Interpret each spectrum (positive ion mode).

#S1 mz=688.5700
strong (>30%): 526.520 [C33H68NO3+] 508.509 [C33H66NO2+]
medium (5-30%): 509.512 284.295 [C18H38NO+] 270.279 [C17H36NO+] 266.284 [C18H36N+] 242.248 [C15H32NO+] 97.101 [C7H13+] 95.086 [C7H11+] 60.045 [C2H6NO+]
Interpretation: A weak lead: HexCer 33:0;O2, C39H77NO8, [M+H]+. RT 6.5 min.

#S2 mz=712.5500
strong (>30%): 375.217 [C22H31O5+] 167.107 [C10H15O2+] 151.112 [C10H15O+] 149.096 [C10H13O+] 125.096 107.086 [C8H11+] 99.044 [C5H7O2+] 95.086 [C7H11+] 93.070 [C7H9+] 81.070 [C6H9+]
Interpretation: Tentative composition C44H74NO6+. This scan alone may not settle the call. RT 6.5 min.

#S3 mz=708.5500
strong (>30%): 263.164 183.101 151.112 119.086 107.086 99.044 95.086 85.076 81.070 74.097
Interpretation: Low-mass fragments fit 151.112 C10H15O+, 119.086 C9H11+, 107.086 C8H11+, 99.044 C5H7O2+, 95.086 C7H11+, 85.076 C4H9N2+, 81.070 C6H9+, 74.097 C4H12N+. RT 6.5 min.

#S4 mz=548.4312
strong (>30%): 548.431 [C33H58NO5+ (precursor)] 386.378 [C27H48N+] 162.076 [C6H12NO4+]
medium (5-30%): 531.406 [C33H55O5+ (NH3 lost)] 387.382 291.194 [C18H27O3+] 144.066 [C6H10NO3+] 97.028 [C5H5O2+] 95.086 [C7H11+] 87.044 [C4H7O2+]
Interpretation: Tentative composition C33H58NO5+. RT 6.6 min.

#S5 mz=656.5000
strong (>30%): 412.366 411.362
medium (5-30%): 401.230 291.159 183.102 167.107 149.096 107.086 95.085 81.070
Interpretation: Low-mass fragments fit 107.086 C8H11+, 95.085 C7H11+, 81.070 C6H9+. Tentative formulas, best first: C39H66N3O5+, score 0.11. RT 6.6 min.

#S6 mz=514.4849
strong (>30%): 496.473 [C31H62NO3+ (H2O lost)] 242.248 [C15H32NO+] 224.238 [C15H30N+]
medium (5-30%): 497.476 272.258 [C16H34NO2+] 95.086 [C7H11+] 83.086 [C6H11+] 81.070 [C6H9+] 69.070 [C5H9+] 60.045 [C2H6NO+]
Interpretation: A weak lead: Cer 31:0;O3, C31H63NO4, [M+H]+. RT 6.6 min.

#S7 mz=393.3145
strong (>30%): 393.315 [C28H41O+ (precursor)] 268.182 [C19H24O+•] 69.070 [C5H9+]
medium (5-30%): 269.188 267.175 [C19H23O+] 253.159 [C18H21O+] 109.101 [C8H13+] 83.086 [C6H11+] 57.070 [C4H9+]
weak (<5%): 95.086 [C7H11+]
Interpretation: [M+H]+ of C28H40O; best candidate, uncertain: Ergosta-4,6,8(14),22-tetraen-3-one, CC(C)C(C)C=CC(C)C1CCC2=C3C=CC4=CC(=O)CCC4(C)C3CCC21C. RT 6.6 min.
Possible structures for C28H40O [M+H]+ (probability): Ergosta-4,6,8(14),22-tetraen-3-one, CC(C)C(C)C=CC(C)C1CCC2=C3C=CC4=CC(=O)CCC4(C)C3CCC21C 68% | none of these 32%

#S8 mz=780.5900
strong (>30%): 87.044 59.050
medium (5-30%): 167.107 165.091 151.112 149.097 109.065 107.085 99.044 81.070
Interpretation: Low-mass fragments fit 149.097 C10H13O+, 109.065 C7H9O+, 107.085 C8H11+, 87.044 C4H7O2+, 81.070 C6H9+, 59.050 C3H7O+. RT 6.6 min.

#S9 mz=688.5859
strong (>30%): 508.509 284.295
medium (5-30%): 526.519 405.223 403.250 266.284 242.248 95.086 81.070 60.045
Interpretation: Tentative formulas, best first: C43H78NO5+, score 0.69. Assuming C43H78NO5+: main product ions: 526.519 C33H68NO3+, 508.509 C33H66NO2+, 284.295 C18H38NO+, 266.284 C18H36N+, 242.248 C15H32NO+, 95.086 C7H11+, 81.070 C6H9+. RT 6.6 min.

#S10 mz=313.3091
strong (>30%): 285.279 [C18H37O2+ (C2H4 lost)] 89.060 71.086 [C5H11+] 57.070 [C4H9+]
medium (5-30%): 103.075 [C5H11O2+] 95.086 [C7H11+] 85.101 [C6H13+] 83.086 [C6H11+] 81.070 [C6H9+] 69.070 [C5H9+]
Interpretation: Likely formula C20H40O2 ([M+H]+, ion C20H41O2+). Class: Fatty Acyls. RT 6.6 min.
Possible structures for C20H40O2 [M+H]+ (probability): ethyl stearate, CCCCCCCCCCCCCCCCCC(=O)OCC 30% | none of these 70%

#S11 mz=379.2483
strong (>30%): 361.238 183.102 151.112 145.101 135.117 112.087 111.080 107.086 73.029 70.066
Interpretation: Precursor loses H2O to 361.238. Low-mass fragments fit 151.112 C10H15O+, 145.101 C11H13+, 107.086 C8H11+, 73.029 C3H5O2+, 70.066 C4H8N+. Commonly read as 70.066 (proline immonium), though other structures fit. RT 6.7 min.

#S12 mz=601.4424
strong (>30%): 317.172 [C17H26NaO4+]
medium (5-30%): 601.444 [C35H62NaO6+ (precursor)] 412.366
weak (<5%): 318.176
Interpretation: Likely formula C35H62O6 ([M+Na]+, ion C35H62NaO6+). Another ion of the same compound would help confirm this. RT 6.7 min.

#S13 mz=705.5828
strong (>30%): 414.301
medium (5-30%): 339.269 [C24H35O+] 321.258 [C24H33+] 215.180 [C16H23+] 201.164 [C15H21+] 175.148 [C13H19+] 161.133 [C12H17+] 158.081 [C7H12NO3+] 147.117 [C11H15+] 76.040 [C2H6NO2+]
Interpretation: Likely formula C42H73NO6 ([M+NH4]+, ion C42H77N2O6+). Class: Steroids and steroid derivatives. RT 6.7 min.
Possible structures for C42H73NO6 [M+NH4]+ (probability): CCCCCCCCCCCCCCCC(=O)OC1CCC2(C)C(C1)CC(O)C1C2CCC2(C)C(C(C)CCC(=O)NCC(=O)O)CCC12 (in silico) 11% | CCCCCCCCCCCCCCCC(=O)OC1CCC2(C)C(CCC3C2CC(O)C2(C)C(C(C)CCC(=O)NCC(=O)O)CCC32)C1 9% | CCCCCCCCCCCCCCCC(=O)OC1CC2CC(O)CCC2(C)C2CCC3(C)C(C(C)CCC(=O)NCC(=O)O)CCC3C12 (in silico) 4% | none of these 76%

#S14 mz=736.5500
strong (>30%): 736.548 [C44H75NNaO6+ (precursor)] 454.293 [C26H41NNaO4+] 151.112 [C10H15O+]
medium (5-30%): 445.293 [C25H42NaO5+] 436.282 [C26H39NNaO3+] 209.118 [C12H17O3+] 183.102 [C10H15O3+] 107.086 [C8H11+] 99.044 [C5H7O2+] 98.021 [C2H5NNaO2+]
Interpretation: Tentative composition C44H75NNaO6+. RT 6.7 min.
Possible structures for C44H75NO6 [M+Na]+ (probability): CCCCCCCCC=CCCCCCCCC(=O)OC1CCC2(C)C(CCC3C2CC(O)C2(C)C(C(C)CCC(=O)NCC(=O)O)CCC32)C1 (in silico) 11% | none of these 89%

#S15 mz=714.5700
strong (>30%): 414.301 [C26H40NO3+] 201.164 [C15H21+]
medium (5-30%): 339.269 [C24H35O+] 321.259 [C24H33+] 215.180 [C16H23+] 161.133 [C12H17+] 158.081 [C7H12NO3+] 95.086 [C7H11+] 81.070 [C6H9+] 76.040 [C2H6NO2+]
Interpretation: Likely formula C44H75NO6 ([M+H]+, ion C44H76NO6+). Class: Steroids and steroid derivatives. RT 6.7 min.
Possible structures for C44H75NO6 [M+H]+ (probability): CCCCCCCCC=CCCCCCCCC(=O)OC1CCC2(C)C(CCC3C2CC(O)C2(C)C(C(C)CCC(=O)NCC(=O)O)CCC32)C1 (in silico) 12% | CCCCCCCCC=CCCCCCCCC(=O)OC1CC2CC(O)CCC2(C)C2CCC3(C)C(C(C)CCC(=O)NCC(=O)O)CCC3C12 (in silico) 4% | none of these 84%

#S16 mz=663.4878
strong (>30%): 663.492 [C36H68N2NaO7+ (precursor)]
medium (5-30%): 576.459 [C33H63NNaO5+ (C3H5NO2 lost)] 421.268 [C21H38N2NaO5+] 334.235 [C18H33NNaO3+] 209.117 [C12H17O3+] 183.101 [C10H15O3+] 128.032 [C3H7NNaO3+] 95.086 [C7H11+] 81.070 [C6H9+] 59.050 [C3H7O+]
Interpretation: Likely formula C36H68N2O7 ([M+Na]+, ion C36H68N2NaO7+). Another ion of the same compound would help confirm this. RT 6.7 min.

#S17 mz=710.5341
strong (>30%): 710.534 [C42H73NNaO6+ (precursor)] 454.293 [C26H41NNaO4+]
medium (5-30%): 183.102 [C10H15O3+] 165.091 [C10H13O2+] 151.112 [C10H15O+] 107.086 [C8H11+] 99.044 [C5H7O2+] 95.086 [C7H11+] 93.070 [C7H9+] 81.070 [C6H9+]
Interpretation: Likely formula C42H73NO6 ([M+Na]+, ion C42H73NNaO6+). This scan alone may not settle the call. RT 6.7 min.
Possible structures for C42H73NO6 [M+Na]+ (probability): CCCCCCCCCCCCCCCC(=O)OC1CCC2(C)C(CCC3C2CC(O)C2(C)C(C(C)CCC(=O)NCC(=O)O)CCC32)C1 28% | CCCCCCCCCCCCCCCC(=O)OC1CC2C(CCC3CC(O)CCC32C)C2CCC(C(C)CCC(=O)NCC(=O)O)C12C (in silico) 3% | CCCCCCCCCCCCCCCC(=O)OC1CC2CC(O)CCC2(C)C2CCC3(C)C(C(C)CCC(=O)NCC(=O)O)CCC3C12 (in silico) 3% | none of these 66%

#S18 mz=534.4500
strong (>30%): 262.253 [C18H32N+] 179.107 [C11H15O2+] 161.096 [C11H13O+] 133.101 111.044 [C6H7O2+]
medium (5-30%): 250.253 [C17H32N+] 119.085 [C9H11+] 107.086 [C8H11+] 93.070 [C7H9+] 81.070 [C6H9+]
Interpretation: Tentative composition C33H60NO4+. This scan alone may not settle the call. RT 6.7 min.

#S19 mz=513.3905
strong (>30%): 513.391 [C31H54NaO4+ (precursor)] 201.089 [C11H14NaO2+]
Interpretation: Likely formula C31H54O4 ([M+Na]+, ion C31H54NaO4+). Another ion of the same compound would help confirm this. RT 6.7 min.

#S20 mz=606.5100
strong (>30%): 183.102 [C10H15O3+] 135.117 119.086 [C9H11+] 107.086 [C8H11+] 101.060 [C5H9O2+] 95.086 [C7H11+] 93.070 [C7H9+] 87.044 [C4H7O2+] 81.070 [C6H9+] 59.050 [C3H7O+]
Interpretation: Tentative composition C37H68NO5+. Another ion of the same compound would help confirm this. RT 6.8 min.

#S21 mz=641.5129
strong (>30%): 381.275 [C21H37N2O4+] 294.242 [C18H32NO2+] 293.174 [C17H25O4+] 266.247 [C17H32NO+] 237.222 [C16H29O+] 195.102 [C11H15O3+] 167.107 [C10H15O2+] 149.096 [C10H13O+] 145.061 [C5H9N2O3+] 106.050 [C3H8NO3+]
Interpretation: Likely formula C36H68N2O7 ([M+H]+, ion C36H69N2O7+). Class: Carboxylic acids and derivatives. This scan alone may not settle the call. RT 6.8 min.

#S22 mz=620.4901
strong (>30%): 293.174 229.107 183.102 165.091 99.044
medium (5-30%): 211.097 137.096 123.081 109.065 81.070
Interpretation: Low-mass fragments fit 109.065 C7H9O+, 81.070 C6H9+. Tentative formulas, best first: C37H66NO6+, score 0.47. RT 6.8 min.

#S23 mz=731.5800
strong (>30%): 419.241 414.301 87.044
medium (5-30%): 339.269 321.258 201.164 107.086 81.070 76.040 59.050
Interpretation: Low-mass fragments fit 107.086 C8H11+, 87.044 C4H7O2+, 81.070 C6H9+, 76.040 C2H6NO2+, 59.050 C3H7O+. RT 6.8 min.

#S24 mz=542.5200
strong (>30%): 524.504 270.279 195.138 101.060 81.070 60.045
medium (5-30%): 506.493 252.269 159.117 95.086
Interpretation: Low-mass fragments fit 159.117 C12H15+, 95.086 C7H11+, 81.070 C6H9+, 60.045 C2H6NO+. RT 6.8 min.

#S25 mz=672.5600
strong (>30%): 395.291 308.258 [C19H34NO2+] 280.263 [C18H34NO+] 145.061 106.050 87.044 [C4H7O2+]
medium (5-30%): 413.302 97.101 [C7H13+] 95.086 [C7H11+] 81.070 [C6H9+]
Interpretation: Tentative composition C42H74NO5+. This scan alone may not settle the call. RT 6.9 min.

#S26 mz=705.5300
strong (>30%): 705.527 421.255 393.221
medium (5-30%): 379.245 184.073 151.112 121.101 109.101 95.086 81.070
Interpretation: Low-mass fragments fit 151.112 C10H15O+, 109.101 C8H13+, 95.086 C7H11+, 81.070 C6H9+. RT 7.0 min.

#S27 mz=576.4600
strong (>30%): 576.462 [C33H63NNaO5+ (precursor)] 414.410 [C29H52N+]
medium (5-30%): 319.223 [C18H32NaO3+] 291.193 [C16H28NaO3+] 162.077 [C6H12NO4+] 144.066 [C6H10NO3+] 109.101 [C8H13+] 95.086 [C7H11+] 81.070 [C6H9+] 57.070 [C4H9+]
Interpretation: [M+Na]+ of C33H63NO5; a weak lead is CC(C)CCCCCCCCCCCC(=O)OC(CCCCCCCCCCC(C)C)CC(=O)NCC(=O)O or something close to it. Class: Carboxylic acids and derivatives. Another ion of the same compound would help confirm this. RT 7.0 min.

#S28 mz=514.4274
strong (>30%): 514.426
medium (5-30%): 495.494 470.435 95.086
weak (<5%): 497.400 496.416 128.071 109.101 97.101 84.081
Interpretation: Precursor loses NH3 to 497.400, H2O to 496.416. Low-mass fragments fit 109.101 C8H13+, 97.101 C7H13+, 95.086 C7H11+, 84.081 C5H10N+. RT 7.0 min.

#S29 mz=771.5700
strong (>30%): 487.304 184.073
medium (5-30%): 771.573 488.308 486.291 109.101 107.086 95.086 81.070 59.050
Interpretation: Low-mass fragments fit 109.101 C8H13+, 107.086 C8H11+, 95.086 C7H11+, 81.070 C6H9+, 59.050 C3H7O+. RT 7.0 min.

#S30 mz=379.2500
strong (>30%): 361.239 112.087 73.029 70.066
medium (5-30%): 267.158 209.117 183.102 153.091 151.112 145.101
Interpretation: Precursor loses H2O to 361.239. Low-mass fragments fit 151.112 C10H15O+, 145.101 C11H13+, 73.029 C3H5O2+, 70.066 C4H8N+. Commonly read as 70.066 (proline immonium), though other structures fit. RT 7.0 min.

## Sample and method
Source: Homo sapiens
Instrument: Q Exactive
Method: C18 positive ESI, Q Exactive
Clinical group: healthy
Extract: ethanol-water (9:1)
Material: feces
Title: Amerindians UrbanizationGradient
